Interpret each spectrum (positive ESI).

{"id": "S1", "precursor_mz": 795.3366, "ions": [[203.1001,9],[409.1608,100],[409.2211,13],[410.1674,21],[411.1712,16],[516.1172,9],[520.8563,9],[531.1367,9,"C31H24NaO7+"],[587.0427,9],[652.8876,9]]}
Result: Ion formula probably C44H52NaO12+. This ion alone may not settle the call. tR 337 s.

{"id": "S2", "precursor_mz": 831.6946, "ions": [[87.0514,11],[184.0731,100,"C5H15NO4P+"],[293.1145,9],[308.1162,13],[317.1525,9],[450.2923,9],[522.2502,11],[530.2395,11],[632.6340,10,"C42H82NO2+"],[689.6433,15]]}
Result: Probably SM 42:0;O4, C47H97N2O8P, as [M+H-H2O]+. tR 423 s.

{"id": "S3", "precursor_mz": 466.3293, "ions": [[98.9817,20],[121.0706,14],[151.0215,13],[168.0379,16],[184.0748,16],[294.3156,100,"C20H40N+"],[295.3208,38],[312.3287,32],[392.2887,18,"C20H43NO4P+ loss of C3H6O2"],[466.3242,15,"C23H49NO6P+ (precursor)"]]}
Result: Probably LPE O-18:1, C23H48NO6P, as [M+H]+. tR 456 s.

{"id": "S4", "precursor_mz": 845.7090, "ions": [[124.9999,9,"C2H6O4P+"],[135.1211,11],[184.0734,100],[185.0828,10],[205.0833,9],[264.2681,9,"C18H34N+"],[364.8244,11],[607.2749,10],[661.6148,20,"C43H81O4+"],[662.6139,10,"C39H85NO4P+"]]}
Result: Probably PC O-40:2, C48H94NO7P, as [M+NH4]+. tR 477 s.

{"id": "S5", "precursor_mz": 609.4251, "ions": [[104.1095,24],[125.0022,14],[162.9946,13],[184.0724,100,"C5H15NO4P+"],[184.1053,14],[193.1217,14,"C12H17O2+"],[203.1380,13,"C9H19N2O3+"],[300.9464,13],[493.2585,14],[577.5938,13]]}
Result: Tentatively the lipid PC 22:1 (C30H58NO8P, [M+NH4]+). tR 486 s.

{"id": "S6", "precursor_mz": 806.5673, "ions": [[89.1187,6],[104.1156,7],[184.0744,100,"C12H10NO+"],[185.0770,19],[340.2946,6],[591.3476,7,"C33H52O7P+"],[602.5081,6],[747.4875,10,"C43H72O8P+ loss of C3H9N"],[804.5920,7],[806.5760,14,"C46H81NO8P+ (precursor)"]]}
Result: Ion C46H81NO8P+, likely [M+H]+ of C46H80NO8P; structure open. tR 486 s.

{"id": "S7", "precursor_mz": 845.7077, "ions": [[86.1156,9],[155.0093,9],[184.0749,100,"C12H10NO+"],[185.0808,15],[186.0630,9],[216.9268,9],[268.0197,10],[540.5613,8],[661.6115,15],[662.6182,15]]}
Result: Tentatively the lipid PC O-40:2 (C48H94NO7P, [M+NH4]+). tR 489 s.

{"id": "S8", "precursor_mz": 552.4012, "ions": [[86.0964,23,"C5H12N+"],[104.1050,38],[110.0723,11],[124.9975,14],[155.0102,11,"C3H8O5P+"],[184.0736,100],[185.0722,25],[369.3375,12],[534.3819,13],[552.4078,16]]}
Result: Probably LPC 20:0, C28H58NO7P, as [M+H]+. tR 490 s.

{"id": "S9", "precursor_mz": 845.7102, "ions": [[86.1030,8],[125.0023,8],[133.0977,7,"C5H13N2O2+"],[184.0742,100],[185.0736,11],[265.2986,8],[661.6133,23,"C43H81O4+"],[662.6166,12],[662.6613,8,"C47H84N+"],[845.7065,13,"C48H98N2O7P+ (precursor)"]]}
Result: Probably PC O-40:2, C48H94NO7P, as [M+NH4]+. tR 494 s.

{"id": "S10", "precursor_mz": 845.7098, "ions": [[181.0966,10],[184.0735,100],[282.9772,9],[305.2481,9,"C20H33O2+"],[523.2598,10],[545.3044,10],[659.5916,11],[661.6147,19,"C43H81O4+"],[662.6107,39],[845.6995,11,"C48H98N2O7P+ (precursor)"]]}
Result: Probably PC O-40:2, C48H94NO7P, as [M+NH4]+. tR 495 s.

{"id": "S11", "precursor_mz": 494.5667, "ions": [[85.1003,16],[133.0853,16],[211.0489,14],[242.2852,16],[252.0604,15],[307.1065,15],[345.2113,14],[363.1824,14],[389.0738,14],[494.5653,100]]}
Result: Ion formula probably C34H72N+. Much of the strong signal is not assigned to this ion. tR 511 s.

{"id": "S12", "precursor_mz": 768.5561, "ions": [[146.9818,23],[164.0087,23,"C4H7NO4P+"],[184.0749,100,"C12H10NO+"],[185.0760,26],[195.0036,21,"C5H8O6P+"],[341.3091,21],[577.5200,32],[625.5281,30,"C38H74O4P+"],[709.4807,24,"C40H70O8P+ loss of C3H9N"],[768.5582,43,"C43H79NO8P+ (precursor)"]]}
Result: Ion formula probably C43H79NO8P+. tR 535 s.

{"id": "S13", "precursor_mz": 692.5229, "ions": [[119.1016,12],[123.1158,12,"C9H15+"],[137.1381,13],[184.0722,100,"C5H15NO4P+"],[282.2754,13],[349.3009,13],[549.4919,17],[550.5130,18],[551.5063,31,"C35H67O4+"],[552.5324,19,"C35H70NO3+"]]}
Result: Ion formula probably C37H75NO8P+. tR 557 s.

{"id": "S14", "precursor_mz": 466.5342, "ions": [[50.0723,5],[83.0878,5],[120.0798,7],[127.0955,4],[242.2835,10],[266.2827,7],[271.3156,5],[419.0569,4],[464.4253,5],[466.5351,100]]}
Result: Ion formula probably C32H68N+. tR 599 s.

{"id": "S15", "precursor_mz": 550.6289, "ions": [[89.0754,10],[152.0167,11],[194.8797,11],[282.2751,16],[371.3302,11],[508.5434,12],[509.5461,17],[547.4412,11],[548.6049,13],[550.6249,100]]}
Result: Ion formula probably C38H80N+. tR 612 s.

{"id": "S16", "precursor_mz": 862.6245, "ions": [[184.0708,22],[264.2700,88,"C18H34N+"],[265.2697,24],[282.2785,18,"C18H36NO+"],[504.5015,14],[520.5105,100,"C34H66NO2+"],[521.5166,65],[522.5198,14],[844.6108,17,"C46H86NO12+ loss of H2O"],[845.5928,18,"C46H85O13+ loss of NH3"]]}
Result: Ion C46H88NO13+, likely [M+H]+ of C46H87NO13; structure open. Likely class: Sphingolipids. tR 625 s.

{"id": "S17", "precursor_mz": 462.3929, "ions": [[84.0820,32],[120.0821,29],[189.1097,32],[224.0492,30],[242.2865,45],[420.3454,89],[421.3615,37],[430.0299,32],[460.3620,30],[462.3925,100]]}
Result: Ion formula probably C27H53NNaO3+. This ion alone may not settle the call. tR 633 s.

{"id": "S18", "precursor_mz": 806.5658, "ions": [[86.0959,12,"C5H12N+"],[130.8700,13],[146.9827,11,"C4H4O4P+"],[184.0742,100],[233.1915,11],[283.2678,11],[623.4906,14],[738.5614,14],[747.4936,12,"C43H72O8P+ loss of C3H9N"],[806.5739,46,"C46H81NO8P+ (precursor)"]]}
Result: Probably PC 38:6, C46H80NO8P, as [M+H]+. tR 645 s.

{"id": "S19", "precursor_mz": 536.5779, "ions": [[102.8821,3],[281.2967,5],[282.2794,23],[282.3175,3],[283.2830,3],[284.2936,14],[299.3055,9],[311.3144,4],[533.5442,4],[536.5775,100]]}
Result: Ion formula probably C36H74NO+. This scan alone may not settle the call. tR 653 s.

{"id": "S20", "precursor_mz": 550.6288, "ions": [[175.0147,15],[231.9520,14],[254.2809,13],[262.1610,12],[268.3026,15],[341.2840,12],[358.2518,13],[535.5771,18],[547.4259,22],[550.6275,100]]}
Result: Ion formula probably C38H80N+. Much of the strong signal is not assigned to this ion. tR 654 s.

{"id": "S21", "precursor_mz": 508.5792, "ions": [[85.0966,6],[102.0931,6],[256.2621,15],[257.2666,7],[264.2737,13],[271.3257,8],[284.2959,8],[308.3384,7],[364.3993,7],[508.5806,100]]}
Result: Ion formula probably C35H74N+. This scan alone may not settle the call. tR 680 s.

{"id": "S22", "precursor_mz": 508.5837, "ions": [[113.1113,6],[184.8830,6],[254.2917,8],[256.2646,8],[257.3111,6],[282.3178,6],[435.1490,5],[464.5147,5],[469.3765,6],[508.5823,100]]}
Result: Ion formula probably C35H74N+. This scan alone may not settle the call. tR 723 s.

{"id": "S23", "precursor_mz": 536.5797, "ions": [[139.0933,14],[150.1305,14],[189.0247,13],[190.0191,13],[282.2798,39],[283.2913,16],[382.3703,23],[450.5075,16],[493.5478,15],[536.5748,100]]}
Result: No formula scored well. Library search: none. tR 735 s.

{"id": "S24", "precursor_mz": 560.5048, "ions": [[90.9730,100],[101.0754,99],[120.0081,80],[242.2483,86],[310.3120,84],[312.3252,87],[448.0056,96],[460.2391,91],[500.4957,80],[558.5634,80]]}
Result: Ion formula probably C34H67NNaO3+. This ion alone may not settle the call. tR 752 s.

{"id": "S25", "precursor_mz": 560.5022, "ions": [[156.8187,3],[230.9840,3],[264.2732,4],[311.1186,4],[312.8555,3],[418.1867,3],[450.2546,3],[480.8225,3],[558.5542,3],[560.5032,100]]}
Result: Composition C34H67NNaO3+; not identified further. This ion alone may not settle the call. tR 757 s.

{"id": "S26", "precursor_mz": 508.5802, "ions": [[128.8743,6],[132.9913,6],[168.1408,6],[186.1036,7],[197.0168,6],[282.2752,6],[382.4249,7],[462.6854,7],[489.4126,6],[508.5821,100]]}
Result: Ion formula probably C35H74N+. This scan alone may not settle the call. tR 757 s.

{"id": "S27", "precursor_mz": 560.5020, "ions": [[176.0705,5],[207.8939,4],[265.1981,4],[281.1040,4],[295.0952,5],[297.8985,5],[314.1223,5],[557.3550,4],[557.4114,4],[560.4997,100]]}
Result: Composition C34H67NNaO3+; not identified further. This ion alone may not settle the call. tR 758 s.

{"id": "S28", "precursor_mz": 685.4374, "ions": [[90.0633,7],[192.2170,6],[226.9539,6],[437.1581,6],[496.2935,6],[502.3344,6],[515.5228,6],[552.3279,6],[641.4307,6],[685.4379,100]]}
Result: Composition C42H63NaO4P+; not identified further. This ion alone may not settle the call. tR 772 s.

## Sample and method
Organism listed for the study: Homo sapiens
MS platform: maXis
Preparation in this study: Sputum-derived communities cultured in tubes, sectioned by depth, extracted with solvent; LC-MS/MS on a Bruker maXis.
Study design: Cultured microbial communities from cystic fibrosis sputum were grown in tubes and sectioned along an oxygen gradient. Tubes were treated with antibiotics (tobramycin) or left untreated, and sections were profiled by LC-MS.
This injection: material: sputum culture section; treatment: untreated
Study: 3D WinCF Tubes
Tags: cystic fibrosis
Repository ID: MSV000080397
